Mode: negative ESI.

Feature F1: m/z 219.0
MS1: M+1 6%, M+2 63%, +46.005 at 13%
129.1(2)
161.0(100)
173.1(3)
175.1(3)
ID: Best ion formula, uncertain: C8H5Cl2O3-. A better scan would help confirm this. Observed at 7.5 min. CE 35.

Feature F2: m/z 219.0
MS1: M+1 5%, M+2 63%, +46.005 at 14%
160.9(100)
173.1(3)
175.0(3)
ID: Best ion formula, uncertain: C8H5Cl2O3-. A better scan would help confirm this. Observed at 7.6 min. CE 35.

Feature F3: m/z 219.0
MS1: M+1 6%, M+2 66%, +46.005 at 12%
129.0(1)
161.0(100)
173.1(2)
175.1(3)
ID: Best ion formula, uncertain: C8H5Cl2O3-. A better scan would help confirm this. Observed at 7.6 min. CE 35.

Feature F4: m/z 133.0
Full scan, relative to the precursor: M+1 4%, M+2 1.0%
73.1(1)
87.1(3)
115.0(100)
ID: Best ion formula, uncertain: C4H5O5-. A better scan would help confirm this. Observed at 7.3 min. CE 35.

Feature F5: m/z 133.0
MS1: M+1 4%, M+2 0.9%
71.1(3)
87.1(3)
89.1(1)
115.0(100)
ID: Best ion formula, uncertain: C4H5O5-. A better scan would help confirm this. Observed at 7.4 min. CE 35.

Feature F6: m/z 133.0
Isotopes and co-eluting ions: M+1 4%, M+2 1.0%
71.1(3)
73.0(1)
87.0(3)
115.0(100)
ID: Best ion formula, uncertain: C4H5O5-. A better scan would help confirm this. Observed at 7.4 min. CE 35.

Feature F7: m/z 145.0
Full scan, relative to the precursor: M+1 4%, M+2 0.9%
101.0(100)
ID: Best ion formula, uncertain: C5H5O5-. A better scan would help confirm this. (p = 0.85). Observed at 7.5 min. CE 35.

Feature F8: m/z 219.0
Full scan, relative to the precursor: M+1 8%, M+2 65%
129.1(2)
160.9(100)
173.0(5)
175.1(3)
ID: Likely inorganic or metal-containing ion. (p = 0.65). Observed at 7.5 min. CE 35.

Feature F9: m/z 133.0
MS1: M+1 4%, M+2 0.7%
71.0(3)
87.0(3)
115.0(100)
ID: Ion C4H5O5-, likely [M-H]- of C4H6O5; structure open. Observed at 7.5 min. CE 35.

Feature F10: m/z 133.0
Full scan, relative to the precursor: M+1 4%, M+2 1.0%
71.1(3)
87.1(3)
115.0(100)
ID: Best ion formula, uncertain: C4H5O5-. A better scan would help confirm this. Observed at 7.3 min. CE 35.

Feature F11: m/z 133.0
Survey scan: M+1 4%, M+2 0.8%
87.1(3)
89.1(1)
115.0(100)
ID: Best ion formula, uncertain: C4H5O5-. A better scan would help confirm this. Observed at 7.5 min. CE 35.

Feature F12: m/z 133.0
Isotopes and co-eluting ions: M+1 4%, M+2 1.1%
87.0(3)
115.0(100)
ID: Best ion formula, uncertain: C4H5O5-. A better scan would help confirm this. Observed at 7.2 min. CE 35.

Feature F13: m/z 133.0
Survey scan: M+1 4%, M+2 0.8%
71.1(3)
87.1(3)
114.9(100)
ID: Best ion formula, uncertain: C4H5O5-. A better scan would help confirm this. Observed at 7.3 min. CE 35.

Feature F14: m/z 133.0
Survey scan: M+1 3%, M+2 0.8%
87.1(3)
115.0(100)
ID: Best ion formula, uncertain: C4H5O5-. A better scan would help confirm this. Observed at 7.5 min. CE 35.

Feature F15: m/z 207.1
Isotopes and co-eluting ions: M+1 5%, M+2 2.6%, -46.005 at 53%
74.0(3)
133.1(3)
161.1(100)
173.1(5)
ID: Best ion formula, uncertain: C7H11O7-. This ion alone may not settle the call. Observed at 7.4 min. CE 35.

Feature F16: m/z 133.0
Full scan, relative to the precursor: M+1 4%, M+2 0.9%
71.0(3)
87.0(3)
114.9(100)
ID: Best ion formula, uncertain: C4H5O5-. A better scan would help confirm this. Observed at 7.6 min. CE 35.

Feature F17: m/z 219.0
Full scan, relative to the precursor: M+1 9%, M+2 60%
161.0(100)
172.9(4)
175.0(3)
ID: Best ion formula, uncertain: C8H5Cl2O3-. A better scan would help confirm this. Observed at 7.6 min. CE 35.

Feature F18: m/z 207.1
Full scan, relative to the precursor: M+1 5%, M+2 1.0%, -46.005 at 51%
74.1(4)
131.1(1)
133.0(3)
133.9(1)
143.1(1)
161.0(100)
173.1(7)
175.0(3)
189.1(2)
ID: Best ion formula, uncertain: C7H11O7-. This ion alone may not settle the call. Observed at 7.5 min. CE 35.

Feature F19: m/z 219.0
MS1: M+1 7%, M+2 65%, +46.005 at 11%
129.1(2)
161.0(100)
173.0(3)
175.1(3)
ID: Likely inorganic or metal-containing ion. (p = 0.65). Observed at 7.5 min. CE 35.

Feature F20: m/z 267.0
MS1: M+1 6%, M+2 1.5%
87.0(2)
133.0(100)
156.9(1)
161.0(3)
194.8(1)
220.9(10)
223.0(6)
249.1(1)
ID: Likely inorganic or metal-containing ion. (p = 0.65). Observed at 7.3 min. CE 35.

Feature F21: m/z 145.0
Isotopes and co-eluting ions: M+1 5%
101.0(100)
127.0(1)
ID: Ion C5H5O5-, likely [M-H]- of C5H6O5; structure open. Observed at 7.5 min. CE 35.

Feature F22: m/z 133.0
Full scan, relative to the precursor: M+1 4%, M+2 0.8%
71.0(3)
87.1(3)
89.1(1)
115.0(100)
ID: Best ion formula, uncertain: C4H5O5-. A better scan would help confirm this. Observed at 7.6 min. CE 35.

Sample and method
Listed for the study as a whole: Jatropha curcas, blank sample
Acquired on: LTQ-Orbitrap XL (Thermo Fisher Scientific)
Sample: dev stage: stage 1 (female flower-buds); isolate: KDRI2022_SE15_JC0001; organism: Jatropha curcas
Study: Comparison of fruit metabolites among developmental stages of Jatropha curcas
